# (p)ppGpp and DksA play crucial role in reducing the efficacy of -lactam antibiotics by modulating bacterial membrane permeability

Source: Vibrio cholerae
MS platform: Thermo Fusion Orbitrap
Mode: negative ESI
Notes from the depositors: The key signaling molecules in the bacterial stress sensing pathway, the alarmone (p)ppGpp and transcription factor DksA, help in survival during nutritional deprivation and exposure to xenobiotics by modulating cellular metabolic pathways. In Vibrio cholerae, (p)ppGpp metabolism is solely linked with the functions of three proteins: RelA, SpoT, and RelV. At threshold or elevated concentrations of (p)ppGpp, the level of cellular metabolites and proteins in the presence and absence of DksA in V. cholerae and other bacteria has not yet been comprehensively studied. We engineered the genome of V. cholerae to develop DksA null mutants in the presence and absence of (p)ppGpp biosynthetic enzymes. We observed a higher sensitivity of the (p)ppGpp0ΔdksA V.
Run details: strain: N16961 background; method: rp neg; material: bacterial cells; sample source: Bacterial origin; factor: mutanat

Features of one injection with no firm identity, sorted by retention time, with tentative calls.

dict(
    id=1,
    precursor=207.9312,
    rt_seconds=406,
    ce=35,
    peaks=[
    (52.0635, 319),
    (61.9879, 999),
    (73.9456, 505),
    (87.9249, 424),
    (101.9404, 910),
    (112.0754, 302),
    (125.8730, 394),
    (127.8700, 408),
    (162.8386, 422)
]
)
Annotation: Reads as inorganic or metal-containing ion.

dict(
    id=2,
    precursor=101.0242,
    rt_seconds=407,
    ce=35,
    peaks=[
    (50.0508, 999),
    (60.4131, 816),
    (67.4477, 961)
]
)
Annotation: Best ion formula, uncertain: C4H5O3-. May be an in-source fragment. Much of the strong signal is not assigned to this ion. The spectrum may be mixed.

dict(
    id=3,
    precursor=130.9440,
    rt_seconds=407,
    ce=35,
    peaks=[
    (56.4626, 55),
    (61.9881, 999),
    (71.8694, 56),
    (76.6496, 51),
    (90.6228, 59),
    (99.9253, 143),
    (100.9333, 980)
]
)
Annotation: Reads as inorganic or metal-containing ion. The spectrum may be mixed.

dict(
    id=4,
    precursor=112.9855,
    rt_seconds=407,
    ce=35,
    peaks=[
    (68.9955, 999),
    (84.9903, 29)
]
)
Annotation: [M-H]- of C2HF3O2; best candidate, uncertain: Trifluoroacetic acid, O=C(O)C(F)(F)F.
Structure candidates for C2HF3O2 [M-H]-, most likely first: 60% Trifluoroacetic acid, O=C(O)C(F)(F)F; 40% something else
Assigned peaks: 68.9955 CF3- (loss of CO2)

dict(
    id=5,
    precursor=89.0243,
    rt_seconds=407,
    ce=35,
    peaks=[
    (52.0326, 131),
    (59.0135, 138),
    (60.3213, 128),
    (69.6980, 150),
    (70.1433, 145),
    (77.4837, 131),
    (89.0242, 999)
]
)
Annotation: Ion formula C3H5O3-; adduct and structure open. May be an in-source fragment.

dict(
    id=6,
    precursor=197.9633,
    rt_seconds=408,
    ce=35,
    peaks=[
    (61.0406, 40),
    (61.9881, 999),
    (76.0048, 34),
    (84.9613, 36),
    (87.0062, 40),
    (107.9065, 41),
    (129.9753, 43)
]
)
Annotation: Tentative formulas, best first: C4H5ClNO4S- 0.31. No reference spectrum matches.

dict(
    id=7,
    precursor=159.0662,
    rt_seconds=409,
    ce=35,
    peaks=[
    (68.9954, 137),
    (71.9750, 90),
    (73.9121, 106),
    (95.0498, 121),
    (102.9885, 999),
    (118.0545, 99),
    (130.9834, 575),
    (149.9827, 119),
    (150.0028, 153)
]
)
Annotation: Formula: undetermined. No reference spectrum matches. The spectrum may be mixed.

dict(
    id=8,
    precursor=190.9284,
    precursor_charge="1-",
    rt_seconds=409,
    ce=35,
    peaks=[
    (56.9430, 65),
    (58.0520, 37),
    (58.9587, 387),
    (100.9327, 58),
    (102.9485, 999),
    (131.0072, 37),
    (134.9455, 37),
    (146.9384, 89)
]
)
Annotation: Reads as inorganic or metal-containing ion.

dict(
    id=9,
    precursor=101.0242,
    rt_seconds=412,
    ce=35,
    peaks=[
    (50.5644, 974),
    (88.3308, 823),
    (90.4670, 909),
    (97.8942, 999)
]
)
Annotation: Best ion formula, uncertain: C4H5O3-. May be an in-source fragment. Much of the strong signal is not assigned to this ion.

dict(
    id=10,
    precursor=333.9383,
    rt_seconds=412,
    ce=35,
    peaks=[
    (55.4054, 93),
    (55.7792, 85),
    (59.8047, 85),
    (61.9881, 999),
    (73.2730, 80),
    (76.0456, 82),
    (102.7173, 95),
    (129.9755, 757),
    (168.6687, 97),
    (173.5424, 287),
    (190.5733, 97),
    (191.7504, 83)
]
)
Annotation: Reads as salt cluster ion (C4NO7F6Na2-). A better scan would help confirm this.

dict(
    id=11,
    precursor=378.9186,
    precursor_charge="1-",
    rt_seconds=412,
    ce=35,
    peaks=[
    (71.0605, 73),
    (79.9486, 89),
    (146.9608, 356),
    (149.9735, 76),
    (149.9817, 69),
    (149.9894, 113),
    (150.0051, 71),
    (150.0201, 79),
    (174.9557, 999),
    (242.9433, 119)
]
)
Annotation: Reads as inorganic or metal-containing ion.

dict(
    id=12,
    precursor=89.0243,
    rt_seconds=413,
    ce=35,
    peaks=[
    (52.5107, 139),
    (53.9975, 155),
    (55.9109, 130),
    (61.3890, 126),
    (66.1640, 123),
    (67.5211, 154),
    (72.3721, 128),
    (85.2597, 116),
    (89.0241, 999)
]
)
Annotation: Ion formula C3H5O3-; adduct and structure open. A better scan would help confirm this. Much of the strong signal is not assigned to this ion.

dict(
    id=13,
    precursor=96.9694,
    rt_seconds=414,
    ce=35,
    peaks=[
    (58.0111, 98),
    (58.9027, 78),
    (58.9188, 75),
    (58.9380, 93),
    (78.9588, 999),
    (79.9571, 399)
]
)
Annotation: Reads as inorganic or metal-containing ion.

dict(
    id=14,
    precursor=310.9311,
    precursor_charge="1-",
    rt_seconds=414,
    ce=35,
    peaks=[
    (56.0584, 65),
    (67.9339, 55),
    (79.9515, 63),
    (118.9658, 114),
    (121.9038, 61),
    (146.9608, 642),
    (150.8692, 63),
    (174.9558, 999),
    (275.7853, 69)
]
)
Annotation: Reads as inorganic or metal-containing ion.

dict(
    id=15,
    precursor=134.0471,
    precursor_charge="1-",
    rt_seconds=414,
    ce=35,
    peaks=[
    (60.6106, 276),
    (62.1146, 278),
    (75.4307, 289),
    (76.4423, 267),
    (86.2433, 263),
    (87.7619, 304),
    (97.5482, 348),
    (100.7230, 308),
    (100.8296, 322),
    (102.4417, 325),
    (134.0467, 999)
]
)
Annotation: Best ion formula, uncertain: C5H4N5-. A better scan would help confirm this. Much of the strong signal is not assigned to this ion.

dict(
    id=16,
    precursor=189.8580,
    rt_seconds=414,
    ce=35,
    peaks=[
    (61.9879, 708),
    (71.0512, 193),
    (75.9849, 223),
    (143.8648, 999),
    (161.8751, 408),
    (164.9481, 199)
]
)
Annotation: Reads as inorganic or metal-containing ion. A better scan would help confirm this.

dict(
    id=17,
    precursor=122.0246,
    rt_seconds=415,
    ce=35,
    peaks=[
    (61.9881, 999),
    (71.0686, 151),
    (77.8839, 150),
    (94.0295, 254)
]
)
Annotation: Best ion formula, uncertain: C6H4NO2-. A better scan would help confirm this. Much of the strong signal is not assigned to this ion.

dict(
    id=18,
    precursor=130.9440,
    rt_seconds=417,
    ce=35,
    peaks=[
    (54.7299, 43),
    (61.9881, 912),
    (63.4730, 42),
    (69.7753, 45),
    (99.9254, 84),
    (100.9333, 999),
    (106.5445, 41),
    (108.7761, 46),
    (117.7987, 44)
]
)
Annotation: Reads as inorganic or metal-containing ion. The spectrum may be mixed.

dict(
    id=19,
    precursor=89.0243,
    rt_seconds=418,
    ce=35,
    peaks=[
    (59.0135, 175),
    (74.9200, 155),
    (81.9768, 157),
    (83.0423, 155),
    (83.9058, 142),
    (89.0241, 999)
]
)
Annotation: Best ion formula, uncertain: C3H5O3-.

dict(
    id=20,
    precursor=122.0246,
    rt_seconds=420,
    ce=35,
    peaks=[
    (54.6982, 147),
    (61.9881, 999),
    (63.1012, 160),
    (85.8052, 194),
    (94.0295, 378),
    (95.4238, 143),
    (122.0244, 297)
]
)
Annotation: Best ion formula, uncertain: C6H4NO2-. Much of the strong signal is not assigned to this ion.

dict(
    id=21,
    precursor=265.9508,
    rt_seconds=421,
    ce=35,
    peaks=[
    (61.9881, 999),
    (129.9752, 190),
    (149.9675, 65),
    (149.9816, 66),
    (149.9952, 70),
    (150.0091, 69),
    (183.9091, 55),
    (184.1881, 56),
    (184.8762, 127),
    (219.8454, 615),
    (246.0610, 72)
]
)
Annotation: Reads as salt cluster ion (C3H3NO9Na3-).

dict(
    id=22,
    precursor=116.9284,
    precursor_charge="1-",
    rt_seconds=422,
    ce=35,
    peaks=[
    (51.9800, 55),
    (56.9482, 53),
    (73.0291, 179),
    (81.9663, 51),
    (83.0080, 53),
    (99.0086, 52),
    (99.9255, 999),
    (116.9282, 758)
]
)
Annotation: Formula: undetermined. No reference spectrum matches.
